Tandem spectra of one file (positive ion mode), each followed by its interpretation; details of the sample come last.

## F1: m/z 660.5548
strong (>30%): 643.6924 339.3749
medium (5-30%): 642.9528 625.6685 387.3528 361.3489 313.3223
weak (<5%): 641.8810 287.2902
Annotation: Ion formula C41H74NO5+; adduct and structure open. A better scan would help confirm this. Much of the strong signal is not assigned to this ion. tR 3623 s.

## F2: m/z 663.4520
strong (>30%): 551.3271 [C34H48O4P+ (C8H16 lost)] 495.2642 [C30H40O4P+ (C12H24 lost)]
medium (5-30%): 607.3893 [C38H56O4P+ (C4H8 lost)] 439.2021 [C26H32O4P+]
Annotation: Likely Tris(2,4-di-tert-butylphenyl)phosphate, CC(C)(C)c1ccc(OP(=O)(Oc2ccc(C(C)(C)C)cc2C(C)(C)C)Oc2ccc(C(C)(C)C)cc2C(C)(C)C)c(C(C)(C)C)c1 or a close isomer (C42H63O4P, [M+H]+). Class: Organic phosphoric acids and derivatives. tR 3633 s.
Possible structures for C42H63O4P [M+H]+ (probability): Tris(2,4-di-tert-butylphenyl)phosphate, CC(C)(C)c1ccc(OP(=O)(Oc2ccc(C(C)(C)C)cc2C(C)(C)C)Oc2ccc(C(C)(C)C)cc2C(C)(C)C)c(C(C)(C)C)c1: 40% | tris(3,5-ditert-butylphenyl) phosphate, CC(C)(C)c1cc(OP(=O)(Oc2cc(C(C)(C)C)cc(C(C)(C)C)c2)Oc2cc(C(C)(C)C)cc(C(C)(C)C)c2)cc(C(C)(C)C)c1: 4% | none of these: 56%

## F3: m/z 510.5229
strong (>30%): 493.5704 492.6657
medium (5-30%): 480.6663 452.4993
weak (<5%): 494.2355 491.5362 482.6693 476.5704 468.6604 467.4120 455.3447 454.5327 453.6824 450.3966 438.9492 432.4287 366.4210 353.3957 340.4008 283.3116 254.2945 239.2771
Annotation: Ion formula probably C33H68NO2+. A better scan would help confirm this. tR 3635 s.

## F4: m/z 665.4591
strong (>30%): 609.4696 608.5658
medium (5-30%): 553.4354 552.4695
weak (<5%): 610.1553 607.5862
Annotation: Ion formula C42H64O4P+; adduct and structure open. The selected precursor is its M+2 isotope peak. tR 3637 s.

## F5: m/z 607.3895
strong (>30%): 495.2638 [C30H40O4P+ (C8H16 lost)]
medium (5-30%): 551.3265 [C34H48O4P+ (C4H8 lost)] 439.2019 [C26H32O4P+ (C12H24 lost)] 109.1009 [C8H13+] 97.1010 [C7H13+] 95.0853 [C7H11+]
weak (<5%): 607.3887 [C38H56O4P+ (precursor)] 383.1399 266.2551 265.2519 135.1164 123.1165 121.1008 [C9H13+] 111.1165 96.0887
Annotation: C38H56O4P+; most likely C38H55O4P as [M+H]+. No structure assigned. tR 3638 s.
Possible structures for C38H55O4P [M+H]+ (probability): CC(C)(C)c1ccc(OP(=O)(Oc2ccc(C(C)(C)C)cc2C(C)(C)C)Oc2ccc(C(C)(C)C)cc2C(C)(C)C)cc1 (in silico): 15% | (2-tert-butylphenyl) bis(2,4-ditert-butylphenyl) phosphate, CC(C)(C)c1ccc(OP(=O)(Oc2ccccc2C(C)(C)C)Oc2ccc(C(C)(C)C)cc2C(C)(C)C)c(C(C)(C)C)c1: 6% | none of these: 79%

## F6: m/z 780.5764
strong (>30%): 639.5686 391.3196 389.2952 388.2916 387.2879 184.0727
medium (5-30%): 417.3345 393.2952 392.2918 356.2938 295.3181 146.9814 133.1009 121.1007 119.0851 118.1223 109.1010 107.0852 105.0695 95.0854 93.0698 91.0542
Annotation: Low-mass fragments fit 133.1009 C10H13+, 121.1007 C9H13+, 119.0851 C9H11+, 118.1223 C6H16NO+, 109.1010 C8H13+, 107.0852 C8H11+, 105.0695 C8H9+, 95.0854 C7H11+, 93.0698 C7H9+, 91.0542 C7H7+. tR 3640 s.

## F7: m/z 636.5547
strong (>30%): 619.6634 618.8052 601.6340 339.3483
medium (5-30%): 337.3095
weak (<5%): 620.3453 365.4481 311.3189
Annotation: Reads as inorganic or metal-containing ion. tR 3647 s.

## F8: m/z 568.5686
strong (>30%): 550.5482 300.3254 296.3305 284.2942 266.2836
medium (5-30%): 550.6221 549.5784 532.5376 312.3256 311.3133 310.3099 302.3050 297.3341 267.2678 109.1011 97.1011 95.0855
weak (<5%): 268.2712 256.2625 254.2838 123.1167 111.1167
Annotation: Reads as inorganic or metal-containing ion. A better scan would help confirm this. tR 3648 s.

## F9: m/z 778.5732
strong (>30%): 392.3559 387.3840 [C24H51O3+]
medium (5-30%): 760.6909 637.6705 598.7048 420.3860
weak (<5%): 616.7159 393.2787 [C27H37O2+] 359.3685 264.3224 184.0795
Annotation: Ion formula C45H81NO7P+; adduct and structure open. A better scan would help confirm this. tR 3651 s.

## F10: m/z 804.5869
strong (>30%): 413.3515 392.3264 [C21H47NO3P+]
medium (5-30%): 786.6638 446.4037
weak (<5%): 746.7100 663.6597 619.6723 418.3528 393.1472 294.3269 184.0108
Annotation: Ion formula C47H83NO7P+; adduct and structure open. A better scan would help confirm this. tR 3653 s.

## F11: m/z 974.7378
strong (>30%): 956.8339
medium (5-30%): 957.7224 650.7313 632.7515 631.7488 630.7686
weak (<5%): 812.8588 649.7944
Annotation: Ion formula probably C54H102NO13+. The selected precursor is its M+2 isotope peak. tR 3661 s.

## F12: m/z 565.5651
strong (>30%): 565.5644 [C36H73N2O2+ (precursor)] 327.3364 [C20H43N2O+] 310.3098 [C20H40NO+] 309.3257 [C20H41N2+] 299.3051 [C18H39N2O+] 282.2787 [C18H36NO+] 281.2947 [C18H37N2+]
weak (<5%): 548.5757 547.5558 [C36H71N2O+ (H2O lost)] 338.3410 267.2677 [C18H35O+]
Annotation: Tentatively N-[2-(hexadecanoylamino)ethyl]octadecanamide, CCCCCCCCCCCCCCCCCC(=O)NCCNC(=O)CCCCCCCCCCCCCCC or a related isomer (C36H72N2O2, [M+H]+). tR 3663 s.
Possible structures for C36H72N2O2 [M+H]+ (probability): N-[2-(hexadecanoylamino)ethyl]octadecanamide, CCCCCCCCCCCCCCCCCC(=O)NCCNC(=O)CCCCCCCCCCCCCCC: 42% | none of these: 58%

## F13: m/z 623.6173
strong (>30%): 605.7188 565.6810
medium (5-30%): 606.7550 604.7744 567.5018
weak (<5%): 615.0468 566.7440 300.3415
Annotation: Reads as inorganic or metal-containing ion. A better scan would help confirm this. tR 3668 s.

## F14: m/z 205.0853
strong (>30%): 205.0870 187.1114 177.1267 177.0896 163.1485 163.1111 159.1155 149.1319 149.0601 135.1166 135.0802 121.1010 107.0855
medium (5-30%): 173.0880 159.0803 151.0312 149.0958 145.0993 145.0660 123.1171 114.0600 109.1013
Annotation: Ion formula C12H13O3+; adduct and structure open. tR 3671 s.

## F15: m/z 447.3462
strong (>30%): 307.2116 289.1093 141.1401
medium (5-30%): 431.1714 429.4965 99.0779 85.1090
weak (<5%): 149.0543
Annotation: Ion formula probably C28H47O4+. A better scan would help confirm this. Much of the strong signal is not assigned to this ion. tR 3677 s.

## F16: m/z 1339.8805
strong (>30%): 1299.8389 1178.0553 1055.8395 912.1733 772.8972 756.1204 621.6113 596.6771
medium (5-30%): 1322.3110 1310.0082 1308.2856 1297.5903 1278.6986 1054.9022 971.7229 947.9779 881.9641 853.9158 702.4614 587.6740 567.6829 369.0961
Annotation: Ion formula probably C68H127N2O23+. Another ion of the same compound would help confirm this. Much of the strong signal is not assigned to this ion. tR 3678 s.

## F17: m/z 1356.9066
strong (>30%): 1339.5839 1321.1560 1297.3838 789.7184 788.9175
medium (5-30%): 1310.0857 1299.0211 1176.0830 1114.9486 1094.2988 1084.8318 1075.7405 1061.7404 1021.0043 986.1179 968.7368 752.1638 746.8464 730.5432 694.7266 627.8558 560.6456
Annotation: Ion formula probably C68H130N3O23+. Another ion of the same compound would help confirm this. Much of the strong signal is not assigned to this ion. tR 3685 s.

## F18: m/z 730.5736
strong (>30%): 392.3172 [C24H42NO3+]
medium (5-30%): 712.6229 392.9574 339.3340
weak (<5%): 589.6079 364.3328
Annotation: Ion formula C41H81NO7P+; adduct and structure open. A better scan would help confirm this. tR 3688 s.

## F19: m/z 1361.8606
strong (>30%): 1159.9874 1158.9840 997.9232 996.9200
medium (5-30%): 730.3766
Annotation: Tentatively CCCCCCCCCCCCCC=CC(O)C(COC1OC(CO)C(OC2OC(CO)C(OC3OC(CO)C(O)C(O)C3NC(C)=O)C(OC3OC(CO)C(O)C(O)C3O)C2O)C(O)C1O)NC(=O)CCCCCCCCCCCCCCCCCCCCCCC or a related isomer (C68H126N2O23, [M+Na]+). A better scan would help confirm this. tR 3689 s.

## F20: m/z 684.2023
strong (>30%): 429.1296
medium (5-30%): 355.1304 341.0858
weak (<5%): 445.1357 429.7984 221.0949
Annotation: Reads as siloxane background ion. A better scan would help confirm this. tR 3692 s.

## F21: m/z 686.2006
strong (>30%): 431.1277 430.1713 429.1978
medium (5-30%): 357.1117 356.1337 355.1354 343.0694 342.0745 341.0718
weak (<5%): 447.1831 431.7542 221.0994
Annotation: Reads as siloxane background ion. A better scan would help confirm this. tR 3692 s.

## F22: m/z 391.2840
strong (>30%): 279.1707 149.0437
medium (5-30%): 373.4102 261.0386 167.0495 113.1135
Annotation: Reads as siloxane background ion. tR 3695 s.

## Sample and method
Organism or sample type: Homo sapiens
MS platform: LTQ Orbitrap Velos
Study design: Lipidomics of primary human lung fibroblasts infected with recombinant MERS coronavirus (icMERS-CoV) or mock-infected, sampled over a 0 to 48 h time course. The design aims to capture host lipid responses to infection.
Treatment: mock infection (control)
Material: primary lung fibroblasts
Method: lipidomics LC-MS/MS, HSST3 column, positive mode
Time: 36 h
Data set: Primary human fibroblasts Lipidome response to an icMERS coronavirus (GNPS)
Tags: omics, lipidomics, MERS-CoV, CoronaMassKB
